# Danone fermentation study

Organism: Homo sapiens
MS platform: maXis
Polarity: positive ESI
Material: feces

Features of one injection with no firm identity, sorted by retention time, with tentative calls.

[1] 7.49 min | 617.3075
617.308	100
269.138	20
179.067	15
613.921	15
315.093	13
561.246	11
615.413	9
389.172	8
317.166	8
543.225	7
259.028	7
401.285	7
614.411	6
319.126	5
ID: Neutral losses: C4H8 to 561.246.

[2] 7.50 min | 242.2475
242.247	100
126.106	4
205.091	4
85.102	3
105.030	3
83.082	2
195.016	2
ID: Composition C15H32NO+; not identified further. A better scan would help confirm this.

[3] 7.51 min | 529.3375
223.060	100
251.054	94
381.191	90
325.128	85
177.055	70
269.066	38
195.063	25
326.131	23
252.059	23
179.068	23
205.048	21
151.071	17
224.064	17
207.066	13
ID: Tentative composition C28H49O9+.

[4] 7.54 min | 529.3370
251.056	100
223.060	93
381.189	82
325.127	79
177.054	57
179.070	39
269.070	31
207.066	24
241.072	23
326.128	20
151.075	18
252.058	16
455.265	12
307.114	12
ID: Tentative composition C28H49O9+.
Peak assignments: m/z 151.075 C9H11O2+; m/z 177.054 C10H9O3+; m/z 179.070 C10H11O3+; m/z 207.066 C11H11O4+; m/z 223.060 C11H11O5+; m/z 241.072 C11H13O6+; m/z 251.056 C12H11O6+; m/z 455.265 C24H39O8+ (C4H10O lost)

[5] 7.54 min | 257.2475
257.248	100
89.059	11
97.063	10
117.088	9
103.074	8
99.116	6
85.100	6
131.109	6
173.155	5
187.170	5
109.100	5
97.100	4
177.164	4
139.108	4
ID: Composition C16H33O2+; not identified further.

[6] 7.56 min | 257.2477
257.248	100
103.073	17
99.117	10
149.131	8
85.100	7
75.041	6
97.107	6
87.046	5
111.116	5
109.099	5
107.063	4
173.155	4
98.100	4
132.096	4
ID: Tentative composition C16H33O2+.

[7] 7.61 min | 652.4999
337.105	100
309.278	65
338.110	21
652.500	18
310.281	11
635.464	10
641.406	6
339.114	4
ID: Composition C34H70NO10+; not identified further.

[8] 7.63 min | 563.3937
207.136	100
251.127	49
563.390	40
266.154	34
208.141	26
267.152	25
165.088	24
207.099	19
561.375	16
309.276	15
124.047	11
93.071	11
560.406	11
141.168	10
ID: By mass alone: 93.071 C7H9+.

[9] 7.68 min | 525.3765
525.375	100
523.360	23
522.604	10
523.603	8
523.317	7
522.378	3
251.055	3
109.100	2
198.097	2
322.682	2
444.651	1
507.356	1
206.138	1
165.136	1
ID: Tentative composition C28H54NaO7+. A better scan would help confirm this.

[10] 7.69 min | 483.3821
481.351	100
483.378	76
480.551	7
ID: Tentative composition C30H52NaO3+. A better scan would help confirm this.

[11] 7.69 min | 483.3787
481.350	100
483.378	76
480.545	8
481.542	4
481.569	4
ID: Tentative composition C30H52NaO3+. A better scan would help confirm this.

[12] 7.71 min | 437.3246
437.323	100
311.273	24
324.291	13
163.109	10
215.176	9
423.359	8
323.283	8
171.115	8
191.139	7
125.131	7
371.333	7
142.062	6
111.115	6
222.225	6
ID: Tentative composition C26H45O5+. A better scan would help confirm this.

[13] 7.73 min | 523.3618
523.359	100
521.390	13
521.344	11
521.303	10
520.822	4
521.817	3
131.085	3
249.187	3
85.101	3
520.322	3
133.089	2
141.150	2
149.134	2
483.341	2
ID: By mass alone: 131.085 C10H11+, 85.101 C6H13+.

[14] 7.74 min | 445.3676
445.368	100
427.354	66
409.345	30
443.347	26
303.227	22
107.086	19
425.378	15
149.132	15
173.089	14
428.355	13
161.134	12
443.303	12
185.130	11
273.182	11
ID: Composition C29H49O3+; not identified further.

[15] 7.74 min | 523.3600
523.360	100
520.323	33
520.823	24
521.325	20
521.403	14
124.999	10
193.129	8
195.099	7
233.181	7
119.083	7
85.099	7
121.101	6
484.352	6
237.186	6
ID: Tentative composition C30H51O7+. A better scan would help confirm this.

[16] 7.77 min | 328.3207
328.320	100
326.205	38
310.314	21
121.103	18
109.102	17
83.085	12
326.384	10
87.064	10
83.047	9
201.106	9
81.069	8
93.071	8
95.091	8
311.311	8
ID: Tentative composition C20H42NO2+.

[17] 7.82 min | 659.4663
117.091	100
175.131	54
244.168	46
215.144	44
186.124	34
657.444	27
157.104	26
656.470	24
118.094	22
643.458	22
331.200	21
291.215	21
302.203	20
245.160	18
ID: No annotation.

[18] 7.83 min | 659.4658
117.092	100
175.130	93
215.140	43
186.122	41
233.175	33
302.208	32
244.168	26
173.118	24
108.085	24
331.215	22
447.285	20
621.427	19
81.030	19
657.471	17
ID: By mass alone: 173.118 C9H17O3+.

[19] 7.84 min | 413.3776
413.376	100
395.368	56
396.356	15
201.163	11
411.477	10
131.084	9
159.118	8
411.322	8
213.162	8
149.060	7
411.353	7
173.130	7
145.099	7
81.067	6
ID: Tentative composition C29H49O+.

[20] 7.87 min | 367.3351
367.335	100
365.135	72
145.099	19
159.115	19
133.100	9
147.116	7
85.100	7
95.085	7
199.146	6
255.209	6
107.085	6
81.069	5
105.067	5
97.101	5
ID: Composition C27H43+; not identified further. A better scan would help confirm this.

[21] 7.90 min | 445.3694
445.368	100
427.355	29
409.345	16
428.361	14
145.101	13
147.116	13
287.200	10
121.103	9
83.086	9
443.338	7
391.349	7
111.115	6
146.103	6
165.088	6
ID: Tentative composition C29H49O3+.

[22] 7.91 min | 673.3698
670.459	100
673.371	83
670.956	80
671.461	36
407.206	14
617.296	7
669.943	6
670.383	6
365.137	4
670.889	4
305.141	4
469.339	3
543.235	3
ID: Tentative composition C39H54NaO8+. Another ion of the same compound would help confirm this. Some main peaks are unassigned, so the spectrum may be mixed.

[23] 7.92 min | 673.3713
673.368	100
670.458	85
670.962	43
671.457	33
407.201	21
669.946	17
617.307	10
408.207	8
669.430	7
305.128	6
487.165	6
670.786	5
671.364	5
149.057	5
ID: Tentative composition C39H54NaO8+. Another ion of the same compound would help confirm this. Some main peaks are unassigned, so the spectrum may be mixed.

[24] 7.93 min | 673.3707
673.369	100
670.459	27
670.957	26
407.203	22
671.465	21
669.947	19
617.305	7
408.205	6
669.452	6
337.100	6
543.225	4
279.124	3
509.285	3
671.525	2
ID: Tentative composition C39H54NaO8+. Another ion of the same compound would help confirm this.

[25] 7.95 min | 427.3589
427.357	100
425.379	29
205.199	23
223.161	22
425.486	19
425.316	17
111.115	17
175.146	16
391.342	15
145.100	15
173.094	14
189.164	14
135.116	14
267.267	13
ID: Tentative composition C29H47O2+. A better scan would help confirm this.

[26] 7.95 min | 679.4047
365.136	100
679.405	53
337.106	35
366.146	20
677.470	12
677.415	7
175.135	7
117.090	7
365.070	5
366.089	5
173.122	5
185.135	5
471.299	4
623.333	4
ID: Tentative composition C37H59O11+. A better scan would help confirm this.
Peak assignments: m/z 337.106 C20H17O5+; m/z 365.136 C22H21O5+; m/z 366.146 C22H22O5+•; m/z 679.405 precursor

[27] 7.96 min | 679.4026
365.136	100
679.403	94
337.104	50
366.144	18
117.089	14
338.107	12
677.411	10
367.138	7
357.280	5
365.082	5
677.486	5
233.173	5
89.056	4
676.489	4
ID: Tentative composition C37H59O11+. A better scan would help confirm this.
Peak assignments: m/z 357.280 C24H37O2+; m/z 365.136 C22H21O5+; m/z 366.144 C22H22O5+•; m/z 679.403 precursor

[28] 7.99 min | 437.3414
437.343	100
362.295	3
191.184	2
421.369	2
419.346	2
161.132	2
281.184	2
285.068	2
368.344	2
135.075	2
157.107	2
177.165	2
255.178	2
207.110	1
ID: Tentative composition C30H45O2+.

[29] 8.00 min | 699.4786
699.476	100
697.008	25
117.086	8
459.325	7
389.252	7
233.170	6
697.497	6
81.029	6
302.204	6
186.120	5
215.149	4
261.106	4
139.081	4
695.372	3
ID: Tentative composition C40H68NaO8+. Another ion of the same compound would help confirm this.
